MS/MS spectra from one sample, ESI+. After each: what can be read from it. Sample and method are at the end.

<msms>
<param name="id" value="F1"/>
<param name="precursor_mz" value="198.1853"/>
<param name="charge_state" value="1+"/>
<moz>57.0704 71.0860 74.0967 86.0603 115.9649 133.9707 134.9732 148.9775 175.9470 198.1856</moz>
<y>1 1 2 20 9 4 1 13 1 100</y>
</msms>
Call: Likely formula C12H23NO ([M+H]+, ion C12H24NO+). Observed at 146 s.

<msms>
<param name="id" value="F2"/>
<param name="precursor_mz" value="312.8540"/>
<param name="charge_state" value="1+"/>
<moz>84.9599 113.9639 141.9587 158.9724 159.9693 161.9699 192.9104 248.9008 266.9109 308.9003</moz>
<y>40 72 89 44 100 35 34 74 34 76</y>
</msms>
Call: Reads as inorganic or metal-containing ion. Estimated probability 0.80. Observed at 356 s.

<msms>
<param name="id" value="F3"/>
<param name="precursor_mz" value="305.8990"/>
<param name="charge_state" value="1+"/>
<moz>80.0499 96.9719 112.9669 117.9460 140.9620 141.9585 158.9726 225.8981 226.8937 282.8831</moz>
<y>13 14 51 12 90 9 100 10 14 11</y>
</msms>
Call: Reads as inorganic or metal-containing ion. Estimated probability 0.65. Observed at 355 s.

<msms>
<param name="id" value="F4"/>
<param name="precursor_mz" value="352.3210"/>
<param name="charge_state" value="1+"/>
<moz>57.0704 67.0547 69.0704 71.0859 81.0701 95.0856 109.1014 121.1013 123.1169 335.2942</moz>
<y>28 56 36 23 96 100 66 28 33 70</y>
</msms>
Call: Tentatively the lipid FA 22:3 (C22H38O2, [M+NH4]+). Estimated probability 0.51. Observed at 161 s.
Fragment ions: 57.0704 C4H9+; 67.0547 C5H7+; 69.0704 C5H9+; 71.0859 C5H11+; 81.0701 C6H9+; 95.0856 C7H11+; 109.1014 C8H13+; 121.1013 C9H13+; 123.1169 C9H15+; 335.2942 C22H39O2+ (loss of NH3)

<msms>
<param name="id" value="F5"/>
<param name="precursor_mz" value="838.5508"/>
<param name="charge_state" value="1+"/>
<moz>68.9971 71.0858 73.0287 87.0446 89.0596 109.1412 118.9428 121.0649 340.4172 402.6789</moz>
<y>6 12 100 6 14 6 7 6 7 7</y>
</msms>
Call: No confident match or formula. Observed at 159 s.

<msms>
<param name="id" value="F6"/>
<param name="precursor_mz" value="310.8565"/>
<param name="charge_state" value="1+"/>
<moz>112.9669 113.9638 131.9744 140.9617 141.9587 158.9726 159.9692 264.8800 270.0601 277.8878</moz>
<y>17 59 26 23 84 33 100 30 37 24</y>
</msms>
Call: Reads as inorganic or metal-containing ion. Estimated probability 0.80. Observed at 357 s.

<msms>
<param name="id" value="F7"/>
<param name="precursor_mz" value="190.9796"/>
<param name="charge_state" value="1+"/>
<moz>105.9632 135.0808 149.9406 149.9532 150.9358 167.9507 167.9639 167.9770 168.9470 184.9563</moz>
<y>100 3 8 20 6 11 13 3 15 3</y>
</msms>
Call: Reads as inorganic or metal-containing ion. Estimated probability 0.80. Observed at 131 s.

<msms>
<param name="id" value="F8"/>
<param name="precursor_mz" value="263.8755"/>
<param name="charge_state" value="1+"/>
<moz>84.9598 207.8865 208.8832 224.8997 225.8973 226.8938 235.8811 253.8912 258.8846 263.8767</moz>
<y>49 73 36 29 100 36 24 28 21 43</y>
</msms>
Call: Reads as inorganic or metal-containing ion. Estimated probability 0.80. Observed at 355 s.

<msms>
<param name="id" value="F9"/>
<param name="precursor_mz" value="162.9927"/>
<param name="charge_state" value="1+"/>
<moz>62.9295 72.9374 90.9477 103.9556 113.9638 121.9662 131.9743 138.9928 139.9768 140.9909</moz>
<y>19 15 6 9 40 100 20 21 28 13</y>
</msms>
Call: Reads as inorganic or metal-containing ion. Estimated probability 0.80. Observed at 349 s.

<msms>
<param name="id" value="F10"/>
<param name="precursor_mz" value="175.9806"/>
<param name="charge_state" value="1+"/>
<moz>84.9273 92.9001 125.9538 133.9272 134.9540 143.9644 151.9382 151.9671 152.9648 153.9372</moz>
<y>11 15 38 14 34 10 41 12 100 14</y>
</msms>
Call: Reads as inorganic or metal-containing ion. Estimated probability 0.80. Observed at 135 s.

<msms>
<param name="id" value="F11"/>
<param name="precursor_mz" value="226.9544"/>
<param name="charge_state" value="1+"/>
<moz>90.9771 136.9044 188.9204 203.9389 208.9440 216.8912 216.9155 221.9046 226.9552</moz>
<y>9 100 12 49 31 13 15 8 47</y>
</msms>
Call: Reads as inorganic or metal-containing ion. Estimated probability 0.80. Observed at 81 s.

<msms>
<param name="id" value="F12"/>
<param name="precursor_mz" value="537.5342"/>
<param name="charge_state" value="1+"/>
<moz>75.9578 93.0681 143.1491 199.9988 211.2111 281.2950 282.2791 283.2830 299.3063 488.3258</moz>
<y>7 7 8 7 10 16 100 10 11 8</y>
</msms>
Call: Formula candidates: C34H69N2O2+ (score 0.30, explains 44%). Observed at 169 s.

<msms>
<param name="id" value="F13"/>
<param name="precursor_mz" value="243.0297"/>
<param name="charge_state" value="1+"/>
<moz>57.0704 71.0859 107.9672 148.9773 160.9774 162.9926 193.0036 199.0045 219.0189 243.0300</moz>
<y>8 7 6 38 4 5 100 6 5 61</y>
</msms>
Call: Not annotated. Observed at 347 s.

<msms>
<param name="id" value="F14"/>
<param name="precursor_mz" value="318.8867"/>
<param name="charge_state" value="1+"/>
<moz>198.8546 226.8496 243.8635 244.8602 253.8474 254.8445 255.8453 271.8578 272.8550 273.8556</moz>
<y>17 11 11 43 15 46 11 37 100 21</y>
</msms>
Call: Reads as inorganic or metal-containing ion. Estimated probability 0.80. Observed at 356 s.

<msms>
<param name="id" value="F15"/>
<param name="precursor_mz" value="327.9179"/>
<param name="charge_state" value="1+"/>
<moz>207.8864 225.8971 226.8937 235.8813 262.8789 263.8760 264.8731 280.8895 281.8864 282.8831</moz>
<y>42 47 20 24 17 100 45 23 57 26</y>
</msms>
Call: Reads as inorganic or metal-containing ion. Estimated probability 0.80. Observed at 354 s.

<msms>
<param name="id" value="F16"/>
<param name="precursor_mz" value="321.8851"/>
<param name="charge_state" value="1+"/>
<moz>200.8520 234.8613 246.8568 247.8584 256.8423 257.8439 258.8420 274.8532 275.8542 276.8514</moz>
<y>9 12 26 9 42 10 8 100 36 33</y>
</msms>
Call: Reads as inorganic or metal-containing ion. Estimated probability 0.80. Observed at 357 s.

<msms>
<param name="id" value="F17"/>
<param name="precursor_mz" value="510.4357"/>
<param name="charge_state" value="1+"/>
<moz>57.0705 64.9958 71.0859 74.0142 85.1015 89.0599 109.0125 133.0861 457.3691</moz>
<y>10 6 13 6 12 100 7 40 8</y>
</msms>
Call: [M+NH4]+ of C27H56O7; a weak lead is CCCCCCCCCCCCCCCOCCOCCOCCOCCOCCOCCO or something close to it. Likely class: Organooxygen compounds. Estimated probability 0.53. Observed at 171 s.
Possible structures for C27H56O7 [M+NH4]+ (probability): CCCCCCCCCCCCCCCOCCOCCOCCOCCOCCOCCO: 37%; something else: 63%
Fragment ions: 57.0705 C4H9+; 71.0859 C5H11+; 85.1015 C6H13+; 109.0125 C2H5O5+

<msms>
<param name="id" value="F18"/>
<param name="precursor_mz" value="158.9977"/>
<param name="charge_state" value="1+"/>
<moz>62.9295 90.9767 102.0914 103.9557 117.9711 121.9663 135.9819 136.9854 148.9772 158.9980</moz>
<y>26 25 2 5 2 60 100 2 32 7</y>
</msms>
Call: Reads as inorganic or metal-containing ion. Estimated probability 0.80. Observed at 344 s.

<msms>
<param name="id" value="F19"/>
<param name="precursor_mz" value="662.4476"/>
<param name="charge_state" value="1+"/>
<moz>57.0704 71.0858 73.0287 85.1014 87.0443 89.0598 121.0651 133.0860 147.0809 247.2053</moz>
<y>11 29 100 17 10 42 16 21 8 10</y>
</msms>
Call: Likely formula C34H60O11 ([M+NH4]+, ion C34H64NO11+). Likely class: Benzene and substituted derivatives. Estimated probability 0.90. Observed at 160 s.
Possible structures for C34H60O11 [M+NH4]+ (probability): CCCCCCCCCc1ccc(OCCOCCOCCOCCOCCOCCOCCOCCOCCOC=O)cc1 (in silico): 14%; CCCCCCCCCc1ccc(OCCOCCOCCOCCOCCOCCOCCOCCOCCC(=O)O)cc1: 13%; CCCCCCCCCc1ccc(OCCOCCOCCOCCOCCOCCOCCOCCOCC(=O)OC)cc1: 5%; something else: 68%
Fragment ions: 57.0704 C4H9+; 71.0858 C5H11+; 73.0287 C3H5O2+; 85.1014 C6H13+; 87.0443 C4H7O2+; 89.0598 C4H9O2+; 121.0651 C8H9O+; 133.0860 C6H13O3+; 147.0809 C10H11O+; 247.2053 C17H27O+

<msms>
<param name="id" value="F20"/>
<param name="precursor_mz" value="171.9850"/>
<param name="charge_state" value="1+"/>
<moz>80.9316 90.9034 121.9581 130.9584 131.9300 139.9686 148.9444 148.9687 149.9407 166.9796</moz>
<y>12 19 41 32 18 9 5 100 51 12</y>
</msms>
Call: Reads as inorganic or metal-containing ion. Estimated probability 0.80. Observed at 139 s.

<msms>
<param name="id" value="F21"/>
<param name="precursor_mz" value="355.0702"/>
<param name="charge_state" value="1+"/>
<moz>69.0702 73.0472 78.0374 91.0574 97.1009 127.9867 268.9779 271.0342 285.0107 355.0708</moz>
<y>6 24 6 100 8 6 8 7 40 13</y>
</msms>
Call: Reads as siloxane background ion. Estimated probability 0.95. Observed at 166 s.

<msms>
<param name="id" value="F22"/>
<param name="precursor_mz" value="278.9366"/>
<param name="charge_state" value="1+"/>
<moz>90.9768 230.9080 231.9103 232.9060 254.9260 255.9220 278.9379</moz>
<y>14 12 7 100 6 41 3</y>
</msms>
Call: Reads as inorganic or metal-containing ion. Estimated probability 0.80. Observed at 347 s.

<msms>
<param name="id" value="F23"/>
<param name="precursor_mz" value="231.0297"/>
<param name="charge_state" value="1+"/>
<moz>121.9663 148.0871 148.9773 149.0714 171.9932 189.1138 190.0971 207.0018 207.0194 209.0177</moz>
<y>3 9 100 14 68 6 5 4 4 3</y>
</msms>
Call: Reads as iron adduct ion (FeC6H13N3O3+). Estimated probability 0.72. Observed at 346 s.

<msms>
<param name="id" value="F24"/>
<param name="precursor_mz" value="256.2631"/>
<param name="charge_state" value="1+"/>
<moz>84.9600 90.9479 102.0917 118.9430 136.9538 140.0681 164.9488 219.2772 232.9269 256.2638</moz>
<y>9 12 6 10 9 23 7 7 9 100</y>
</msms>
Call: Tentative composition C16H34NO+. The call may need more than this one scan. Observed at 136 s.

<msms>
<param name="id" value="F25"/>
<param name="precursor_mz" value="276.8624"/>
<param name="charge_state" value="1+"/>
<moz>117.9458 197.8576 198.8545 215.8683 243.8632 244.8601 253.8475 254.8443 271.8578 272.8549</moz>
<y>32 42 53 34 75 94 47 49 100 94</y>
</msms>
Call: Reads as inorganic or metal-containing ion. Estimated probability 0.80. Observed at 356 s.

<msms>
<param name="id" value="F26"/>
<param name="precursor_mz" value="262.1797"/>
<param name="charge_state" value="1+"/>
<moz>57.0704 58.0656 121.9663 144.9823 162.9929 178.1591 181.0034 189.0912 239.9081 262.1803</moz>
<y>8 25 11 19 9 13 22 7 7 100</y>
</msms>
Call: Composition C16H24NO2+; not identified further. A better scan would help confirm this. Observed at 350 s.

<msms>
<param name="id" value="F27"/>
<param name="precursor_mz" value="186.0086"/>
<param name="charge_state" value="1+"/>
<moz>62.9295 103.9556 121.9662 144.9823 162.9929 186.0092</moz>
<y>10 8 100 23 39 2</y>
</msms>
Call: Reads as inorganic or metal-containing ion. Estimated probability 0.80. Observed at 343 s.

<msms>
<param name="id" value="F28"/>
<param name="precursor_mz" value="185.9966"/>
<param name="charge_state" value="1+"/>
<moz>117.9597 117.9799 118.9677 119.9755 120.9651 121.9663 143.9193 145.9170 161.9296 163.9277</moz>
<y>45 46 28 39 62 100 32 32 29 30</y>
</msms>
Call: Reads as inorganic or metal-containing ion. Estimated probability 0.80. Observed at 356 s.

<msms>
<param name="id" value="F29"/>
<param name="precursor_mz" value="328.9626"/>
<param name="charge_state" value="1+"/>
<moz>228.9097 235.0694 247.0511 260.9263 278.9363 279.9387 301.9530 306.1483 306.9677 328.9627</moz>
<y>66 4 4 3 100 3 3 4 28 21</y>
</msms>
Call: Reads as inorganic or metal-containing ion. Estimated probability 0.80. Observed at 349 s.

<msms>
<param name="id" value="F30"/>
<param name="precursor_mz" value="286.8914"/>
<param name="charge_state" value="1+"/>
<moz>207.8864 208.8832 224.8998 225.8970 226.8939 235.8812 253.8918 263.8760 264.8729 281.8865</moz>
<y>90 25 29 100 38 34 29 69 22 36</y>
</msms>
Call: Reads as inorganic or metal-containing ion. Estimated probability 0.80. Observed at 354 s.

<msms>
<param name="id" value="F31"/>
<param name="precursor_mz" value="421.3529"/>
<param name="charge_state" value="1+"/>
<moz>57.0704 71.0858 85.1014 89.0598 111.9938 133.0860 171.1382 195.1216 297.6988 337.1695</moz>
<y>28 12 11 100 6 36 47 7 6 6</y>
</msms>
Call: [M+H]+ of C23H48O6; a weak lead is 2-[2-[2-[2-(2-tridecoxyethoxy)ethoxy]ethoxy]ethoxy]ethanol, CCCCCCCCCCCCCOCCOCCOCCOCCOCCO or something close to it. Likely class: Organooxygen compounds. Estimated probability 0.66. Observed at 164 s.
Possible structures for C23H48O6 [M+H]+ (probability): 2-[2-[2-[2-(2-tridecoxyethoxy)ethoxy]ethoxy]ethoxy]ethanol, CCCCCCCCCCCCCOCCOCCOCCOCCOCCO: 66%; something else: 34%
Fragment ions: 57.0704 C4H9+; 71.0858 C5H11+; 85.1014 C6H13+; 171.1382 C10H19O2+

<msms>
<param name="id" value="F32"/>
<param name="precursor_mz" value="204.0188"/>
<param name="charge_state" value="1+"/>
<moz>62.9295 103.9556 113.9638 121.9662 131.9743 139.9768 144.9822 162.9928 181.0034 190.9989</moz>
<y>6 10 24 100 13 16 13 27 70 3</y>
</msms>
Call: Reads as metal adduct ion. Estimated probability 0.71. Observed at 348 s.

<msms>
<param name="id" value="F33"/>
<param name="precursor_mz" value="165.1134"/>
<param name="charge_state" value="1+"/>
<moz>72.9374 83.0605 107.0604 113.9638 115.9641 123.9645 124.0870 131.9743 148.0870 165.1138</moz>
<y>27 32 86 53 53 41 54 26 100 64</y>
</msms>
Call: Tentative composition C8H13N4+. Estimated probability 0.80. Observed at 351 s.
Fragment ions: 83.0605 C4H7N2+ (loss of C4H6N2); 107.0604 C6H7N2+ (loss of C2H6N2); 124.0870 C6H10N3+ (loss of C2H3N); 148.0870 C8H10N3+ (loss of NH3); 165.1138 precursor

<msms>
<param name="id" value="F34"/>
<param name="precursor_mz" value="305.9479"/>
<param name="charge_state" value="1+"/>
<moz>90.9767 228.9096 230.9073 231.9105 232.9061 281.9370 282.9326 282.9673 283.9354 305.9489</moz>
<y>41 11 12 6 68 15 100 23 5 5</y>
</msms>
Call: Reads as inorganic or metal-containing ion. Estimated probability 0.65. Observed at 349 s.

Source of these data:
MS platform: Q Exactive
Study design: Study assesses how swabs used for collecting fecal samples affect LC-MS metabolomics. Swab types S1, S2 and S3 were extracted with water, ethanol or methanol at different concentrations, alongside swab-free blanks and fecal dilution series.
Run type: blank
Method: C18 RP-UHPLC Q Exactive positive
Study: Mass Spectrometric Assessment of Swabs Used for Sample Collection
